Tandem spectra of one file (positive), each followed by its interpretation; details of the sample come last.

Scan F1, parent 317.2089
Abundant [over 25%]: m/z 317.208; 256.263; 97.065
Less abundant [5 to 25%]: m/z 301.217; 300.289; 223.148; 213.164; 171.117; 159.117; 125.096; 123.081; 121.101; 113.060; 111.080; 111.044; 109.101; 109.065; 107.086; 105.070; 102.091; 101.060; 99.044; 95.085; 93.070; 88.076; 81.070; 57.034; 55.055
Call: C18H30NaO3+; most likely C18H30O3 as [M+Na]+. No structure assigned. Another ion of the same compound would help confirm this. Estimated probability 0.86. Retention time: 255 s.

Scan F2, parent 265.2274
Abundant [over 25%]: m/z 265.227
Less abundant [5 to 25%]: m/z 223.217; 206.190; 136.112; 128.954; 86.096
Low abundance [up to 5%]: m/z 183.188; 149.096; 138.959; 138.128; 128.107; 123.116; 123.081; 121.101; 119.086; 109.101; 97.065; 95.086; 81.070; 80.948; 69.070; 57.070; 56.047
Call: Precursor loses C2H2O to 223.217. Best ion formula, uncertain: C16H29N2O+. Estimated probability 0.61. Retention time: 294 s.

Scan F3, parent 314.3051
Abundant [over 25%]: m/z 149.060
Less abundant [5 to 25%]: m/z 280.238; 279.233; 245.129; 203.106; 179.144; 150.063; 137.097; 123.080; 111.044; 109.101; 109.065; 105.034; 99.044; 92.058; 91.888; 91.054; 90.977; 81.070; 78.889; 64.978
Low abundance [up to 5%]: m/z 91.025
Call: Best ion formula, uncertain: C19H40NO2+. A better scan would help confirm this. Retention time: 342 s.

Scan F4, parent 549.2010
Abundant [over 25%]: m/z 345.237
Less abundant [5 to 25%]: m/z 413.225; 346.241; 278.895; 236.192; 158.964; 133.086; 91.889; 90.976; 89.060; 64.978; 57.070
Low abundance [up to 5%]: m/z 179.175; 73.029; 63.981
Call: Fragments with one fitting formula: 133.086 C6H13O3+, 89.060 C4H9O2+, 57.070 C4H9+. Retention time: 358 s.

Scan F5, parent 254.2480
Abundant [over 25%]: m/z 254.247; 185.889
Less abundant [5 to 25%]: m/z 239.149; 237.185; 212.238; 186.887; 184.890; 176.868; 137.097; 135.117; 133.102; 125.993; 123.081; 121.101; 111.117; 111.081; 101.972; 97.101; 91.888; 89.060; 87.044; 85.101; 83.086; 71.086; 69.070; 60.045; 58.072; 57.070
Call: Precursor loses C2H2O to 212.238. Best ion formula, uncertain: C16H32NO+. Estimated probability 0.83. Retention time: 418 s.
